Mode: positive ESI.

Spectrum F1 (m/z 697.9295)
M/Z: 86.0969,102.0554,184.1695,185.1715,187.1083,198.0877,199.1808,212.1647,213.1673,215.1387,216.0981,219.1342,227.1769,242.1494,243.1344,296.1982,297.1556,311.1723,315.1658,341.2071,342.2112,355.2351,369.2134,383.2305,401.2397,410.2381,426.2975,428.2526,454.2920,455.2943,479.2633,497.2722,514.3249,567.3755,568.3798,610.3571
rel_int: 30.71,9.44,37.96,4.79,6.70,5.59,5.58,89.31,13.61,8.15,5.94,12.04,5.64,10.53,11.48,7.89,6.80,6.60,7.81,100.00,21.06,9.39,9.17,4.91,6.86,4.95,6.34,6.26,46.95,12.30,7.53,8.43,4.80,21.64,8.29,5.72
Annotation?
Small ions: 102.0554 C4H8NO2+, 86.0969 C5H12N+. Commonly read as 86.0969 (leucine or isoleucine immonium), though other structures fit. Retention time: 8.4 min.

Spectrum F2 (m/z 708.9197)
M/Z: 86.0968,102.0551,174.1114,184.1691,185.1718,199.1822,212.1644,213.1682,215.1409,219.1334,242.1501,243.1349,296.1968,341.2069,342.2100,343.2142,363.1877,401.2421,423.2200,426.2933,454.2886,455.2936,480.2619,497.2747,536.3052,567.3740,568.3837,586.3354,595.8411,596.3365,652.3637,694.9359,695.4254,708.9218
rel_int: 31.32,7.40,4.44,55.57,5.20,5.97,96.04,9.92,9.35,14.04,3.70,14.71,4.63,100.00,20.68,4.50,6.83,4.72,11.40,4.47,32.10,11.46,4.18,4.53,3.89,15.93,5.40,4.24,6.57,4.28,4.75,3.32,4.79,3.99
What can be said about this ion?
Small ions: 102.0551 C4H8NO2+, 86.0968 C5H12N+. Commonly read as 86.0968 (leucine or isoleucine immonium), though other structures fit. Retention time: 8.4 min.

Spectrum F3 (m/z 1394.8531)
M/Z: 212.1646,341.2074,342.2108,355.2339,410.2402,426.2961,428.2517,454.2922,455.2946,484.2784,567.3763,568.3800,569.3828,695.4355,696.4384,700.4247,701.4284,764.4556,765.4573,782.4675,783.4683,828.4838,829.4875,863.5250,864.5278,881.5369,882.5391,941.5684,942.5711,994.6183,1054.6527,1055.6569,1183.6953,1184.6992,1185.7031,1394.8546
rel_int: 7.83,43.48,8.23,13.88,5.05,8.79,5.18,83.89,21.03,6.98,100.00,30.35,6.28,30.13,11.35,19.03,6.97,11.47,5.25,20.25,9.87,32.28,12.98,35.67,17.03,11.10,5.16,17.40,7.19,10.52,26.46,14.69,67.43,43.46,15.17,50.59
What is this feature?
The ion is C66H116N13O19+. Class: Peptidomimetics. Retention time: 8.4 min.
Annotated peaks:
- m/z 212.1646 C12H22NO2+
- m/z 1394.8546 C66H116N13O19+ (precursor)

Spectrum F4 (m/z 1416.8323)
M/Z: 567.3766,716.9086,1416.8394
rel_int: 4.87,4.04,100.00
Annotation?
The ion is C66H115N13NaO19+. Another ion of the same compound would help confirm this. Retention time: 8.5 min.

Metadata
Source given for the study: food fermentation metagenome
MS platform: maXis
Preparation in this study: Standard ethanol extraction; C18 reversed-phase UHPLC on a Bruker maXis Impact, positive polarity LC-MS/MS.
Extract: ethanol
Material: washed cheese
Food category: Cheese_cow_soft_not_bloomy
Method: C18 RP-UHPLC, positive, maXis Impact
Study: GFOP - Food - Plate7 cheese
